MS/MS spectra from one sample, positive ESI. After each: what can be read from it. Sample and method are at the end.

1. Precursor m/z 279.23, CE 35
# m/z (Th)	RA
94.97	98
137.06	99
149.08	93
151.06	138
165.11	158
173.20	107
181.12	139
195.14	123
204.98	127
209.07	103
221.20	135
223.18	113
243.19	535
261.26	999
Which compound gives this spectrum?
Best ion formula, uncertain: C18H31O2+. This ion alone may not settle the call. Observed at 94.0 min.

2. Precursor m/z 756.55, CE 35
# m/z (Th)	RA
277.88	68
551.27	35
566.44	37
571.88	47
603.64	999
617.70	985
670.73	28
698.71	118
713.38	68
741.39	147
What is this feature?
Best ion formula, uncertain: C42H79NO8P+. Observed at 94.1 min.

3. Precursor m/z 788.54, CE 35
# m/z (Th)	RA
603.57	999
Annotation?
Best ion formula, uncertain: C42H79NO10P+. Confidence 0.62. Observed at 94.4 min.

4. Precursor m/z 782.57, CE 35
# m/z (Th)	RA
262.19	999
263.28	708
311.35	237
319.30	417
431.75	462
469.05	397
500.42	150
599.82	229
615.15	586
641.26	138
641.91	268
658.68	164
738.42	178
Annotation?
A weak lead: PC 36:4, C44H80NO8P, [M+H]+. Observed at 94.4 min.

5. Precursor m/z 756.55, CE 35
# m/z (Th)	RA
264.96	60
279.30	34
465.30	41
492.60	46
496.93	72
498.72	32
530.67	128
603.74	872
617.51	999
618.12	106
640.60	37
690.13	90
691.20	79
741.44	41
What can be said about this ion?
Best ion formula, uncertain: C42H79NO8P+. Observed at 94.5 min.

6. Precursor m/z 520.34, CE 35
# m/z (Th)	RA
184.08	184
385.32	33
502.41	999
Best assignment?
Best ion formula, uncertain: C26H51NO7P+. Observed at 94.6 min.

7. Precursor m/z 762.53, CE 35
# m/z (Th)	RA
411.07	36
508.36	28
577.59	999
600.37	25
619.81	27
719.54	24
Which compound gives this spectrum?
Best ion formula, uncertain: C40H77NO10P+. A better scan would help confirm this. Confidence 0.74. Observed at 94.6 min.

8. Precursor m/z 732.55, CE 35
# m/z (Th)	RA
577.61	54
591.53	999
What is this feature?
Best ion formula, uncertain: C40H79NO8P+. Likely class: Glycerophospholipids. Confidence 0.89. Observed at 94.7 min.

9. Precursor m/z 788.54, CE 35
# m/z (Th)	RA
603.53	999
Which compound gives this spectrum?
Best ion formula, uncertain: C42H79NO10P+. A better scan would help confirm this. Confidence 0.83. Observed at 94.8 min.

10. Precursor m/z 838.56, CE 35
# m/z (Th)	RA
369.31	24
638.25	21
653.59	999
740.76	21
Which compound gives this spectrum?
Best ion formula, uncertain: C46H81NO10P+. A better scan would help confirm this. Confidence 0.70. Observed at 95.0 min.

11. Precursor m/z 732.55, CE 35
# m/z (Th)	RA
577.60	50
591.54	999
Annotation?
Best ion formula, uncertain: C40H79NO8P+. Confidence 0.72. Observed at 95.5 min.

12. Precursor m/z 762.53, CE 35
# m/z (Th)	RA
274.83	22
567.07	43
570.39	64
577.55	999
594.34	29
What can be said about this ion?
Composition C40H77NO10P+; not identified further. A better scan would help confirm this. Confidence 0.98. Observed at 95.6 min.

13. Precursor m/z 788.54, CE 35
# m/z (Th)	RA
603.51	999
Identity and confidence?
Best ion formula, uncertain: C42H79NO10P+. A better scan would help confirm this. Confidence 0.69. Observed at 95.6 min.

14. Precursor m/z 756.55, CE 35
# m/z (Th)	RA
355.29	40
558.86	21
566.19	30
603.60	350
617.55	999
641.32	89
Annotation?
Best ion formula, uncertain: C42H79NO8P+. Confidence 0.55. Observed at 95.9 min.

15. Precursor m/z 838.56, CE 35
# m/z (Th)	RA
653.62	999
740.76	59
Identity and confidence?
Best ion formula, uncertain: C46H81NO10P+. A better scan would help confirm this. Confidence 0.73. Observed at 95.9 min.

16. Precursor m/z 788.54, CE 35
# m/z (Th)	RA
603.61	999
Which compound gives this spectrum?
Best ion formula, uncertain: C42H79NO10P+. A better scan would help confirm this. Confidence 0.73. Observed at 96.0 min.

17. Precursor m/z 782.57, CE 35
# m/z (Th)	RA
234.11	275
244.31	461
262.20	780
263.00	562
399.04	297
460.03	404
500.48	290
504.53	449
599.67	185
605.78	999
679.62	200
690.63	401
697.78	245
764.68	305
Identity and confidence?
Best ion formula, uncertain: C44H81NO8P+. Observed at 96.1 min.

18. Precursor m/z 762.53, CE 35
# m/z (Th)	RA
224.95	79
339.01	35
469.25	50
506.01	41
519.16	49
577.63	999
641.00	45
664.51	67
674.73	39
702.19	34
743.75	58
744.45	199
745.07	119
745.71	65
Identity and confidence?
Best ion formula, uncertain: C40H77NO10P+. A better scan would help confirm this. Observed at 96.4 min.

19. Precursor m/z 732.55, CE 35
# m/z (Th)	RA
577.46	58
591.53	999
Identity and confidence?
Best ion formula, uncertain: C40H79NO8P+. Likely class: Glycerophospholipids. Confidence 0.87. Observed at 96.4 min.

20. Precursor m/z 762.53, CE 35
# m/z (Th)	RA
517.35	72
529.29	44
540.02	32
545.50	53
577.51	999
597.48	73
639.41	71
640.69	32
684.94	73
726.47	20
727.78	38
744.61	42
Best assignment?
Best ion formula, uncertain: C40H77NO10P+. A better scan would help confirm this. Confidence 0.78. Observed at 96.8 min.

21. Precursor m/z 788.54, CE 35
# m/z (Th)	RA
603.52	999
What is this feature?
Best ion formula, uncertain: C42H79NO10P+. A better scan would help confirm this. Confidence 0.74. Observed at 96.9 min.

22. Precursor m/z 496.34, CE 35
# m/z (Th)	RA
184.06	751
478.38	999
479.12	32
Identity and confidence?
Best ion formula, uncertain: C24H51NO7P+. A better scan would help confirm this. Observed at 97.0 min.

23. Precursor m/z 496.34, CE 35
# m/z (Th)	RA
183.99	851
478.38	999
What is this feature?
Best ion formula, uncertain: C24H51NO7P+. A better scan would help confirm this. Observed at 97.5 min.

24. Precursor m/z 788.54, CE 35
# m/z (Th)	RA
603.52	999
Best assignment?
Best ion formula, uncertain: C42H79NO10P+. A better scan would help confirm this. Confidence 0.74. Observed at 97.7 min.

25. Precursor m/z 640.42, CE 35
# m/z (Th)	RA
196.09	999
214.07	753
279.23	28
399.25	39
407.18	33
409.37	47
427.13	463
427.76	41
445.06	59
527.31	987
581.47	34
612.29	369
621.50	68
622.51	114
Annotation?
[M+H]+ of C33H57N3O9; best candidate, uncertain: Enniatin B, CC(C)C1OC(=O)C(C(C)C)N(C)C(=O)C(C(C)C)OC(=O)C(C(C)C)N(C)C(=O)C(C(C)C)OC(=O)C(C(C)C)N(C)C1=O. A better scan would help confirm this. Confidence 0.58. Observed at 97.7 min.
Candidates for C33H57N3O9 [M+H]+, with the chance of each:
- Enniatin B, CC(C)C1OC(=O)C(C(C)C)N(C)C(=O)C(C(C)C)OC(=O)C(C(C)C)N(C)C(=O)C(C(C)C)OC(=O)C(C(C)C)N(C)C1=O (0.58)
- something else (0.42)

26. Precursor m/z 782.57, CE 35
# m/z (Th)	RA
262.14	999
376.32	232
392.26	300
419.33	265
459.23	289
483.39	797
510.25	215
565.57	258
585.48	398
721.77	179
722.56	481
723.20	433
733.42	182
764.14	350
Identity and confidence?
Best ion formula, uncertain: C44H81NO8P+. Observed at 97.7 min.

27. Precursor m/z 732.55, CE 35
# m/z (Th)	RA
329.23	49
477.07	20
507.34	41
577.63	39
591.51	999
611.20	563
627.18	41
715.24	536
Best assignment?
Best ion formula, uncertain: C40H77NO8P+. What was isolated is the M+2 isotope of that ion. Observed at 98.1 min.

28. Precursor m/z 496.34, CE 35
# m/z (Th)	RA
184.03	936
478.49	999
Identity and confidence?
Best ion formula, uncertain: C24H51NO7P+. A better scan would help confirm this. Observed at 98.3 min.

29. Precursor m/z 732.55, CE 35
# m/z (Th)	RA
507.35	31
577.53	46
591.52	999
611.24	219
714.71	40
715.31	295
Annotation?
Best ion formula, uncertain: C40H79NO8P+. Confidence 0.75. Observed at 98.4 min.

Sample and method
Listed for the study as a whole: food metagenome, blank sample
Acquired on: LTQ-FT (Thermo Fisher Scientific)
Sample metadata: organism: food metagenome; food: Bread
Dataset: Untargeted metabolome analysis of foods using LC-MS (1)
